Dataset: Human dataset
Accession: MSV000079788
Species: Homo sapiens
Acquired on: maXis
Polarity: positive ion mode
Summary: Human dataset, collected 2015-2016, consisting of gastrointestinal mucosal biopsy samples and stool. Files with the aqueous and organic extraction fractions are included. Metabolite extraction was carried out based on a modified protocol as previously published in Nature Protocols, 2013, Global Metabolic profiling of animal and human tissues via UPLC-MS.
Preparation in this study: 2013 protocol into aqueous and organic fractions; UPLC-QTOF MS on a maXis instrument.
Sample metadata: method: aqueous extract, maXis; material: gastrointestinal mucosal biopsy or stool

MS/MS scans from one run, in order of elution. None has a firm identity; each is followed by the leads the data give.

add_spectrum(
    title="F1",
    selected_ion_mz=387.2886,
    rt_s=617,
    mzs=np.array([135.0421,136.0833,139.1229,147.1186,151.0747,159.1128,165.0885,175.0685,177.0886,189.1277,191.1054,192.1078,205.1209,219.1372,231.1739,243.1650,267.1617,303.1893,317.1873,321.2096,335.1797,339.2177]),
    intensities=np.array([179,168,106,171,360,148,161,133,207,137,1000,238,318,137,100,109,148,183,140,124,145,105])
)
Fragments: 231.1739 C16H23O+, 219.1372 C14H19O2+, 189.1277 C13H17O+, 151.0747 C9H11O2+. Best ion formula, uncertain: C25H39O3+. Some main peaks are unassigned, so the spectrum may be mixed.

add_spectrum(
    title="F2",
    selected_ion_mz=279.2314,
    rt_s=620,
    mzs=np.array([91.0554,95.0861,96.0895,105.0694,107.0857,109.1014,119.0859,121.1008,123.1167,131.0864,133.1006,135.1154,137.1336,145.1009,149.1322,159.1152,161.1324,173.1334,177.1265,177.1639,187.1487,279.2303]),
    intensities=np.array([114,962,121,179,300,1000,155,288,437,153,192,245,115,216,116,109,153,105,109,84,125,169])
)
Main product ions: 109.1014 C8H13+, 95.0861 C7H11+. Tentatively the lipid FA 18:3 (C18H30O2, [M+H]+).

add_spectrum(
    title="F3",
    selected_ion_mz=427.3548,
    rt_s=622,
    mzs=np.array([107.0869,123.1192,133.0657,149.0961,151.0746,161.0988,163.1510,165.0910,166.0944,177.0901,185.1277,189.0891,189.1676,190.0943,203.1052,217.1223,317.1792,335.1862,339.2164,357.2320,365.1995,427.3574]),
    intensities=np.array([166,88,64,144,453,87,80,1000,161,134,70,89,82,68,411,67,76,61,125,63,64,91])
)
Best ion formula, uncertain: C29H47O2+. A better scan would help confirm this.
Candidates for C29H46O2 [M+H]+, with the chance of each: CCCCCC=CCC=CCCCCCCCC1(C)CCc2cc(O)c(C)c(C)c2O1: 0.22; CC(C)=CCCC(C)=CCCC(C)CCCC1(C)CCc2c(C)c(O)c(C)c(C)c2O1: 0.07; something else: 0.71

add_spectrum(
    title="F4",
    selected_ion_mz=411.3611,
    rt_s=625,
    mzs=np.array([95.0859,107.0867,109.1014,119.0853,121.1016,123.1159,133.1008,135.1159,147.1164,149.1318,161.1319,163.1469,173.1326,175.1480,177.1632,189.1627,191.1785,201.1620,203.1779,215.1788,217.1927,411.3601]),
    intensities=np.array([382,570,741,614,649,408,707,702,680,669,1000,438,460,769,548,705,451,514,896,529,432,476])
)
Fragments: 175.1480 C13H19+, 161.1319 C12H17+. Likely formula C29H46O ([M+H]+, ion C29H47O+). Likely class: Prenol lipids.
Candidates for C29H46O [M+H]+, with the chance of each: CC1(C)CCC2CCC3(C)C(=CCC4C5(C)CCC(=O)C(C)(C)C5CCC43C)C2C1: 0.26; CC1CCC2(C)CCC3(C)C(=CCC4C5(C)CCC(=O)C(C)C5CCC43C)C2C1C: 0.03; something else: 0.71

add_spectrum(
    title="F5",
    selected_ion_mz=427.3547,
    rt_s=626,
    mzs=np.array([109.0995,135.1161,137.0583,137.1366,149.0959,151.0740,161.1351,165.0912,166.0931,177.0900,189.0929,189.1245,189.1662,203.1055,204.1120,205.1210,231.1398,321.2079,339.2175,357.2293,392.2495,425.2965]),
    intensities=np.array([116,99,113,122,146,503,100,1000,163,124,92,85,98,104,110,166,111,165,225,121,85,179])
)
Best ion formula, uncertain: C29H47O2+. A better scan would help confirm this.

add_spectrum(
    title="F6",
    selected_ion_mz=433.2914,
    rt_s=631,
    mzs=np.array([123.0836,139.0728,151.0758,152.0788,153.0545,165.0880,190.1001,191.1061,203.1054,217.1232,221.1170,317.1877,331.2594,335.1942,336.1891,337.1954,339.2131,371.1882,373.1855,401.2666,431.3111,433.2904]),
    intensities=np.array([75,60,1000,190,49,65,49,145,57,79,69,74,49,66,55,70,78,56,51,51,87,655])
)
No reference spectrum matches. Candidate ion formulas, none certain: C24H42NaO5+ (score 0.27, explains 64%).

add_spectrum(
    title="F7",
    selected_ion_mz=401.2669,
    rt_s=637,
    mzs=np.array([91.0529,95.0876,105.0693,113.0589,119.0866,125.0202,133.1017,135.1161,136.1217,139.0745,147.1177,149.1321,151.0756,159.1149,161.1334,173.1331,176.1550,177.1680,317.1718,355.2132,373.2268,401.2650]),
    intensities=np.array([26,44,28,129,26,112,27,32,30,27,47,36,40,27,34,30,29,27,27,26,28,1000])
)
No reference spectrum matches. Candidate ion formulas, none certain: C23H38NaO4+ (score 0.11, explains 82%). Fragments with one fitting formula: 161.1334 C12H17+, 149.1321 C11H17+, 147.1177 C11H15+.

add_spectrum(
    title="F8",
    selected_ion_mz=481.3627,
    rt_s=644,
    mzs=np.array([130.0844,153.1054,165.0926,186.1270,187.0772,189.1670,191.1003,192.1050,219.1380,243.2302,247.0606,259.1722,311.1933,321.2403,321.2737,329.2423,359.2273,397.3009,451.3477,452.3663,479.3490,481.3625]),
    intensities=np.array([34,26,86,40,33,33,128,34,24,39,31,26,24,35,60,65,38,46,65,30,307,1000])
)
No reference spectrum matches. No formula scored well.

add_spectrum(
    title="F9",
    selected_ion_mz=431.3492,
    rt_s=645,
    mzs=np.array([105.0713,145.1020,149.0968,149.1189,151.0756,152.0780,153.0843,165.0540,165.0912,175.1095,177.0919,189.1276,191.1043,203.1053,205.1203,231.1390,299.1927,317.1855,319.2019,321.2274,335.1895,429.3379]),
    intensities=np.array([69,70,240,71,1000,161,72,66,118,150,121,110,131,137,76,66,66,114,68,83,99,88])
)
Fragments: 189.1276 C13H17O+, 177.0919 C11H13O2+, 165.0912 C10H13O2+, 151.0756 C9H11O2+, 149.0968 C10H13O+, 145.1020 C11H13+. Best ion formula, uncertain: C28H47O3+.

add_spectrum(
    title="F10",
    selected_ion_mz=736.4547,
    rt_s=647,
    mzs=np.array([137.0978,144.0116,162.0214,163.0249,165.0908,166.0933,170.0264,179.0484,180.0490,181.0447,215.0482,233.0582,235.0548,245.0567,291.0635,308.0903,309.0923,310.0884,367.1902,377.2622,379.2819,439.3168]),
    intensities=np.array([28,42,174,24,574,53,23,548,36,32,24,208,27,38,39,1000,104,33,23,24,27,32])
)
Peaks explained: 165.0908 C10H13O2+, 162.0214 C5H8NO3S+, 144.0116 C5H6NO2S+. Likely formula C39H65N3O8S ([M+H]+, ion C39H66N3O8S+).

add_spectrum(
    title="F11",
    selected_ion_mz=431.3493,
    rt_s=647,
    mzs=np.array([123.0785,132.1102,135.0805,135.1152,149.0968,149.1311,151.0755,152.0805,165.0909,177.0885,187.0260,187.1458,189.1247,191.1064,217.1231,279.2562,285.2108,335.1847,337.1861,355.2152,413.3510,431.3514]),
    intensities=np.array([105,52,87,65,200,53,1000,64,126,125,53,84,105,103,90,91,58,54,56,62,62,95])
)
Main product ions: 165.0909 C10H13O2+, 151.0755 C9H11O2+, 149.0968 C10H13O+. Best ion formula, uncertain: C28H47O3+.

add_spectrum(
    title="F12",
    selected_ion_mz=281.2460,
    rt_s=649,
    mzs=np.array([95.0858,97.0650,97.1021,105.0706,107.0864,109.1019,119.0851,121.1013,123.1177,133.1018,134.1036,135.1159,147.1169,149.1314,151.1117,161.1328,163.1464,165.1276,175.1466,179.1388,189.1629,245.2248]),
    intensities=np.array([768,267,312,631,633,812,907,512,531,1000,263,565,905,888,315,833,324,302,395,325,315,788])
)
Ion formula C18H33O2+; adduct and structure open. A better scan would help confirm this.

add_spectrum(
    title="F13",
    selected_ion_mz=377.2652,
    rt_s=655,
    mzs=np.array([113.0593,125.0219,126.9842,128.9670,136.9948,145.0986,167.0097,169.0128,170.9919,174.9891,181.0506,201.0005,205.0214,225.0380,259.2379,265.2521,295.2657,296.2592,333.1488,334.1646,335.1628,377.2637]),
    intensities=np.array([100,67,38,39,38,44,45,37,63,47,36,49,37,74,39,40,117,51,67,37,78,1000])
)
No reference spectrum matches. No formula scored well.

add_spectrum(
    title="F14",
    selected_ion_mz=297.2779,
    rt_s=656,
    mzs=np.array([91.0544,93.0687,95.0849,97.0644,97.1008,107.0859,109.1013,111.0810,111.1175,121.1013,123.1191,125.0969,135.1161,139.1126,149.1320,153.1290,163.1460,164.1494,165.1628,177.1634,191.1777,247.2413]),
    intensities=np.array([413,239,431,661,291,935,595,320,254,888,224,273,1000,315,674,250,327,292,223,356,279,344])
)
Peaks explained: 149.1320 C11H17+, 135.1161 C10H15+, 121.1013 C9H13+, 107.0859 C8H11+. Likely formula C19H36O2 ([M+H]+, ion C19H37O2+).

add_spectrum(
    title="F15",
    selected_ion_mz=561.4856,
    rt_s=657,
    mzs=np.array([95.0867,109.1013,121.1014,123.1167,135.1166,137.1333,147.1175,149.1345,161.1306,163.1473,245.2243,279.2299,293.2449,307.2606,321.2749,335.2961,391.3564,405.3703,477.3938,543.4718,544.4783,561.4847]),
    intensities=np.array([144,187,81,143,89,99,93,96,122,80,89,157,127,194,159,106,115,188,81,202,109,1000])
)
Ion formula C36H65O4+; adduct and structure open. A better scan would help confirm this.

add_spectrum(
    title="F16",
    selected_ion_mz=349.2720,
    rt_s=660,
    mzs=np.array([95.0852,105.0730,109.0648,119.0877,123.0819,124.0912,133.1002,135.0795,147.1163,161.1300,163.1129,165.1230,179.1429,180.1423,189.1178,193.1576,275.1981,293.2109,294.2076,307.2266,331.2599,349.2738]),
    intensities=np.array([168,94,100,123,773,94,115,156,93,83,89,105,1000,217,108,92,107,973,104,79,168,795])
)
Likely formula C22H36O3 ([M+H]+, ion C22H37O3+). A better scan would help confirm this.
Candidates for C22H36O3 [M+H]+, with the chance of each: 12,15-Epoxy-13,14-dimethyleicosa-10,12,14-trienoic acid, CCCCCc1oc(C=CCCCCCCCCC(=O)O)c(C)c1C: 0.45; 10-(4-octylfuran-3-yl)dec-8-enoic acid, CCCCCCCCc1cocc1CC=CCCCCCCC(=O)O: 0.04; something else: 0.51

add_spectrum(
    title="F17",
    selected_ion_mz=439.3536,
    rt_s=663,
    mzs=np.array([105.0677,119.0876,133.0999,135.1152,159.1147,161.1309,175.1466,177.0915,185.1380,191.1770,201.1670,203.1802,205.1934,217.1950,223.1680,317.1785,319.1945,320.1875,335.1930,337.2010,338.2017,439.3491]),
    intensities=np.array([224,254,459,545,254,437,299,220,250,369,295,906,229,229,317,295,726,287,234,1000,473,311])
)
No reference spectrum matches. No formula scored well.

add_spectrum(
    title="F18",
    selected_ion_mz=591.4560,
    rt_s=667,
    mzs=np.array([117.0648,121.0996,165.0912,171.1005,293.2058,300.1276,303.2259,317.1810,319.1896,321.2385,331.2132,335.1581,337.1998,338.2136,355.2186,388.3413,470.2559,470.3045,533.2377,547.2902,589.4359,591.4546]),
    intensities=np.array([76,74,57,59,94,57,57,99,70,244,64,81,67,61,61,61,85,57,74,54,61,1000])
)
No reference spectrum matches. No formula scored well. Fragments with one fitting formula: 117.0648 C4H9N2O2+.

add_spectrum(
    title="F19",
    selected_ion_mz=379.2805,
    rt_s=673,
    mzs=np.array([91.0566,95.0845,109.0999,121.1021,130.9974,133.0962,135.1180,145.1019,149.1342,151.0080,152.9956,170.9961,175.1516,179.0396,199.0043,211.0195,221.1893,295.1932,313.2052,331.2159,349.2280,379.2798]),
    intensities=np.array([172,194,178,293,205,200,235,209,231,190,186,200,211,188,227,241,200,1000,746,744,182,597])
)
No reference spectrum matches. No formula scored well. Fragments with one fitting formula: 145.1019 C11H13+, 133.0962 C5H13N2O2+, 121.1021 C9H13+.

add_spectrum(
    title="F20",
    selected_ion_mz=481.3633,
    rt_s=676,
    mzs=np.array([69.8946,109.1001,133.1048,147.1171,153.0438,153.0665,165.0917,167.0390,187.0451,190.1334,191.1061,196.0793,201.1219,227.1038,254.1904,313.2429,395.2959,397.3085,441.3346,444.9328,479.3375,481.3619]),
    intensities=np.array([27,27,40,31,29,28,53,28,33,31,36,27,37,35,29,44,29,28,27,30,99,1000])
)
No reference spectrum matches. No formula scored well. Fragments with one fitting formula: 147.1171 C11H15+.

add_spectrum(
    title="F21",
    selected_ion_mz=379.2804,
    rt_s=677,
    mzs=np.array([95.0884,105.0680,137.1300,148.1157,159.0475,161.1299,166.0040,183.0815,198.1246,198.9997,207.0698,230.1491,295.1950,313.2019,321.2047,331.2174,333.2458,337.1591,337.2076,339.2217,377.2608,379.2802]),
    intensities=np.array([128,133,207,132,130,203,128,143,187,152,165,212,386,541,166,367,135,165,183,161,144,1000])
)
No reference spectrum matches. No formula scored well.

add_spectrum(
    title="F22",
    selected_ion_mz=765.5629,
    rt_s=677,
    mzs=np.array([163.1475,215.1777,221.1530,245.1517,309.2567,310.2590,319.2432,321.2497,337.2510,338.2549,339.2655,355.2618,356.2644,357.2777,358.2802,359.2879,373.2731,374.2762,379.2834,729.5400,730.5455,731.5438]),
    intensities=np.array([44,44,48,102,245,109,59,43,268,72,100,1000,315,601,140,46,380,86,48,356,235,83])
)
Fragment formulas: 373.2731 C24H37O3+, 357.2777 C24H37O2+, 355.2618 C24H35O2+, 337.2510 C24H33O+. Best ion formula, uncertain: C48H77O7+.
Candidates for C48H76O7 [M+H]+, with the chance of each: CC(CCC(=O)OC1CCC2(C)C(CCC3C2CC(O)C2(C)C(C(C)CCC(=O)O)CCC32)C1)C1CCC2C3CCC4CC(O)CCC4(C)C3CC(=O)C12C: 0.24; something else: 0.76
